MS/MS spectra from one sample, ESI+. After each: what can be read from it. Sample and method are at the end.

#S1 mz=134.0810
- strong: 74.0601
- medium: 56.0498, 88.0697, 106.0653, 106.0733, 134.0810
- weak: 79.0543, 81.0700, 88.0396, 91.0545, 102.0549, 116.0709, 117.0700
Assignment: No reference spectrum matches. Ranked ion formulas (unconfirmed): C5H12NO3+ 0.93. If C5H12NO3+: peaks explained: 116.0709 C5H10NO2+, 102.0549 C4H8NO2+, 74.0601 C3H8NO+, 56.0498 C3H6N+. Neutral losses: C2H4O2 to 74.0601. RT 538 s.

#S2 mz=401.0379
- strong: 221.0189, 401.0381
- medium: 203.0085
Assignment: Ion formula probably C12H20Cl2NaO9+. RT 501 s.
Fragment ions: 203.0085 C6H9ClNaO4+; 221.0189 C6H11ClNaO5+; 401.0381 C12H20Cl2NaO9+ (precursor)
Possible structures for C12H20Cl2O9 [M+Na]+ (probability): OCC1OC(CCl)(OC2OC(CO)C(Cl)C(O)C2O)C(O)C1O 11%; OCC1(OC2OC(CCl)C(O)C(O)C2O)OC(CCl)C(O)C1O 6%; OCC1OC(OC2(CO)OC(CCl)C(O)C2O)C(O)C(O)C1Cl 6%; OCC1OC(CCl)(OC2OC(CCl)C(O)C(O)C2O)C(O)C1O 5%; OCC1OC(OC2(CCl)OC(CO)C(O)C2O)C(Cl)C(O)C1O 5%; other 67%

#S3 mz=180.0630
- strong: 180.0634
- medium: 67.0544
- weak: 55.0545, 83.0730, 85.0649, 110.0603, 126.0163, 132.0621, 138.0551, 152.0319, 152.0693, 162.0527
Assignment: Ion formula probably C7H9F3NO+. RT 538 s.
Fragment ions: 55.0545 C4H7+; 67.0544 C5H7+; 85.0649 C5H9O+ loss of C2F3N; 110.0603 C6H8NO+ loss of CHF3; 126.0163 C3H3F3NO+ loss of C4H6; 132.0621 C6H8F2N+ loss of CHFO; 152.0319 C5H5F3NO+ loss of C2H4; 152.0693 C6H9F3N+ loss of CO; 162.0527 C7H7F3N+ loss of H2O; 180.0634 C7H9F3NO+ (precursor)
Possible structures for C7H8F3NO [M+H]+ (probability): O=C(N1C=CCCC1)C(F)(F)F (in silico) 13%; other 87%

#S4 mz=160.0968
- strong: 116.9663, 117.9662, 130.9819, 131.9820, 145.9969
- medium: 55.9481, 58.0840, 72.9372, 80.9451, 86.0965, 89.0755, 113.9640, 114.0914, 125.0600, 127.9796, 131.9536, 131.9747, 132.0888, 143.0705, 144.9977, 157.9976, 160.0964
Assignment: Composition C7H14NO3+; not identified further. This scan alone may not settle the call. RT 520 s.

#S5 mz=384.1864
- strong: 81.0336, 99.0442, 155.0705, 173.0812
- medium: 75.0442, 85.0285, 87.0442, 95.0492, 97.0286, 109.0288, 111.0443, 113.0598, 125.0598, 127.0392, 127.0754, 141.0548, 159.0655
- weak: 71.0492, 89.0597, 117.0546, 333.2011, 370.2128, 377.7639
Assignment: Likely formula C15H26O10 ([M+NH4]+, ion C15H30NO10+). RT 535 s.
Fragment ions: 75.0442 C3H7O2+; 81.0336 C5H5O+; 85.0285 C4H5O2+; 87.0442 C4H7O2+; 95.0492 C6H7O+; 97.0286 C5H5O2+; 99.0442 C5H7O2+; 109.0288 C6H5O2+; 111.0443 C6H7O2+; 113.0598 C6H9O2+; 117.0546 C5H9O3+; 125.0598 C7H9O2+; 127.0392 C6H7O3+; 127.0754 C7H11O2+; 141.0548 C7H9O3+; 155.0705 C8H11O3+; 159.0655 C7H11O4+; 173.0812 C8H13O4+

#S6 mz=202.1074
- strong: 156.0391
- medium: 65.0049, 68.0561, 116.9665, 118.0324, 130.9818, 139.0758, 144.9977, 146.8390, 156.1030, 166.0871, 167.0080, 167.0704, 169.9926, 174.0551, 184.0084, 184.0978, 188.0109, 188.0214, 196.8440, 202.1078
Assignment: Ion formula probably C9H16NO4+. RT 523 s.

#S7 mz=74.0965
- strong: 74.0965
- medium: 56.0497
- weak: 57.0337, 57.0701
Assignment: Ion formula probably C4H12N+. RT 502 s.

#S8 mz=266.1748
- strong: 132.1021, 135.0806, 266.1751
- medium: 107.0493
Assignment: Likely CCN(CCCC(=O)O)C(C)Cc1ccc(O)cc1 (C15H23NO3, [M+H]+). RT 545 s.
Fragment ions: 107.0493 C7H7O+ hydroxybenzyl; 132.1021 C6H14NO2+ (piece *N(CC)CCCC(=O)O); 135.0806 C9H11O+ (piece *C(C)Cc1ccc(O)cc1); 266.1751 C15H24NO3+ (precursor)
Possible structures for C15H23NO3 [M+H]+ (probability): CCN(CCCC(=O)O)C(C)Cc1ccc(O)cc1 74%; other 26%

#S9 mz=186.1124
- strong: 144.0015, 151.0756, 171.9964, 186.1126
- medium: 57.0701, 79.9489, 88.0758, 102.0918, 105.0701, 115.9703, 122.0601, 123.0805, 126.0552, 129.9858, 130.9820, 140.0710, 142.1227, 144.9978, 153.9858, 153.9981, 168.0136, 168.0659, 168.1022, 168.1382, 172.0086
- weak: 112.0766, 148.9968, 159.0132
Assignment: Ion formula probably C9H16NO3+. RT 505 s.

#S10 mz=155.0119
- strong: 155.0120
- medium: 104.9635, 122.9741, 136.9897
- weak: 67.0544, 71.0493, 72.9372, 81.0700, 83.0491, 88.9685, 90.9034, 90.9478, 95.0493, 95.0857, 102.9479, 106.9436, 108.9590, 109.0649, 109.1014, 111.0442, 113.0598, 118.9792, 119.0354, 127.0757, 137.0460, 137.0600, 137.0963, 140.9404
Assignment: Probably not a sample metabolite as such: iron adduct ion, FeCH11N2O3+. RT 530 s.

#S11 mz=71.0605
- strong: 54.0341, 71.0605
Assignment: [M+H]+ of C3H6N2; a weak lead is Aminopropionitrile, N#CCCN or something close to it. Class: Organonitrogen compounds. RT 504 s.
Fragment ions: 54.0341 C3H4N+ loss of NH3; 71.0605 C3H7N2+ (precursor)
Possible structures for C3H6N2 [M+H]+ (probability): Aminopropionitrile, N#CCCN 48%; other 52%

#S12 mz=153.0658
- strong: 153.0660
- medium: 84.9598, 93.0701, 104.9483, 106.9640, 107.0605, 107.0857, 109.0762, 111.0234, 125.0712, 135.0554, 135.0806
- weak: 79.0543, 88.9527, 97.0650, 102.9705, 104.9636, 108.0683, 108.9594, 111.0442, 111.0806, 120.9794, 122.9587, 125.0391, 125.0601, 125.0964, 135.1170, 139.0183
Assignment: Likely formula C7H8N2O2 ([M+H]+, ion C7H9N2O2+). RT 527 s.

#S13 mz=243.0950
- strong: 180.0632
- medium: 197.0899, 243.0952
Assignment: [M+H]+ of C8H13F3N2O3; best candidate, uncertain: N(6)-trifluoroacetyl-lysine, NC(CCCCNC(=O)C(F)(F)F)C(=O)O. RT 505 s.
Fragment ions: 180.0632 C7H9F3NO+ loss of CH5NO2; 197.0899 C7H12F3N2O+ loss of CH2O2; 243.0952 C8H14F3N2O3+ (precursor)
Possible structures for C8H13F3N2O3 [M+H]+ (probability): N(6)-trifluoroacetyl-lysine, NC(CCCCNC(=O)C(F)(F)F)C(=O)O 64%; other 36%

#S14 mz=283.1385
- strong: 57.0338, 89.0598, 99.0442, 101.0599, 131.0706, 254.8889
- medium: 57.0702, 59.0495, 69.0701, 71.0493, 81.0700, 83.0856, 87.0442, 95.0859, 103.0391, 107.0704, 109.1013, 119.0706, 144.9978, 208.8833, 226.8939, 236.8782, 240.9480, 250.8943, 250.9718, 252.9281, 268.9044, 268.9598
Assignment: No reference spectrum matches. Ranked ion formulas (unconfirmed): C11H23O8+ 0.28. Fragments with one fitting formula: 131.0706 C6H11O3+, 119.0706 C5H11O3+, 107.0704 C4H11O3+, 103.0391 C4H7O3+, 101.0599 C5H9O2+, 95.0859 C7H11+, 89.0598 C4H9O2+, 87.0442 C4H7O2+, 83.0856 C6H11+, 81.0700 C6H9+, 71.0493 C4H7O+, 69.0701 C5H9+, 59.0495 C3H7O+, 57.0702 C4H9+, 57.0338 C3H5O+. RT 548 s.

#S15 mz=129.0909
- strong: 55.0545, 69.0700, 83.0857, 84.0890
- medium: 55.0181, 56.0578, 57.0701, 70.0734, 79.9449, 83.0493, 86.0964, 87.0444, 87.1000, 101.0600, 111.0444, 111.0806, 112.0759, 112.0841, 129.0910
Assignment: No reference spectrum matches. No confident formula. Neutral losses: H2O to 111.0806, CH2O2 to 83.0857, C2H6O to 83.0493, C2H4O2 to 69.0700. Fragments with one fitting formula: 111.0806 C7H11O+, 101.0600 C5H9O2+, 87.0444 C4H7O2+, 83.0857 C6H11+, 83.0493 C5H7O+, 69.0700 C5H9+, 57.0701 C4H9+, 55.0545 C4H7+, 55.0181 C3H3O+. RT 528 s.

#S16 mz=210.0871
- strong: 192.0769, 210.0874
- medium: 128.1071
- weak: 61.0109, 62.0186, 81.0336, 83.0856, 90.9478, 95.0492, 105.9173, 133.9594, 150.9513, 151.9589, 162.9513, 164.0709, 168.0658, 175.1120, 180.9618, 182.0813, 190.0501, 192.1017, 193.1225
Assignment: Likely formula C9H11N3O3 ([M+H]+, ion C9H12N3O3+). RT 525 s.
Fragment ions: 81.0336 C5H5O+; 83.0856 C6H11+; 95.0492 C6H7O+; 168.0658 C8H10NO3+ loss of CH2N2; 192.0769 C9H10N3O2+ loss of H2O; 210.0874 C9H12N3O3+ (precursor)

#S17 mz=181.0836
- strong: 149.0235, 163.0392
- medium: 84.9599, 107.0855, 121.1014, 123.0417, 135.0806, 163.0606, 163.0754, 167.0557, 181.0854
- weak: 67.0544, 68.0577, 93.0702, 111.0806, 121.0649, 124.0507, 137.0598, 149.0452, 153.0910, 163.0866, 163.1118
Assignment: Ion formula probably C8H14NaO3+. This spectrum alone may not be enough to confirm it. Much of the strong signal is not assigned to this ion. RT 545 s.

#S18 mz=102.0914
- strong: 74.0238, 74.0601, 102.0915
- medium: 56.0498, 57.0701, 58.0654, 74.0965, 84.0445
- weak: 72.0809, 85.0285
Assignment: Composition C5H12NO+; not identified further. RT 500 s.
Fragment ions: 56.0498 C3H6N+ loss of C2H6O; 57.0701 C4H9+ loss of CH3NO; 58.0654 C3H8N+ loss of C2H4O; 74.0601 C3H8NO+ loss of C2H4; 74.0965 C4H12N+ loss of CO; 102.0915 C5H12NO+ (precursor)

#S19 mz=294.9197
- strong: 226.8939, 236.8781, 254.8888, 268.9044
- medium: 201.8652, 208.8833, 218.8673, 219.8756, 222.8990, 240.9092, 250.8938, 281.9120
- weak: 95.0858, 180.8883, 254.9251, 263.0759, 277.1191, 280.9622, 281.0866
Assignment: Reads as inorganic or metal-containing ion. RT 503 s.

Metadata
Instrument: Q Exactive HF
Study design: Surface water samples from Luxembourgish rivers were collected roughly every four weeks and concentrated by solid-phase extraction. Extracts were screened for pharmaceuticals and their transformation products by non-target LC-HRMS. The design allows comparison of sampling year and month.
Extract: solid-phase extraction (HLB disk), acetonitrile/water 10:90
Material: river surface water
Method: LC-HRMS Q Exactive HF, positive mode
Setting: river, Luxembourg monitoring
Title: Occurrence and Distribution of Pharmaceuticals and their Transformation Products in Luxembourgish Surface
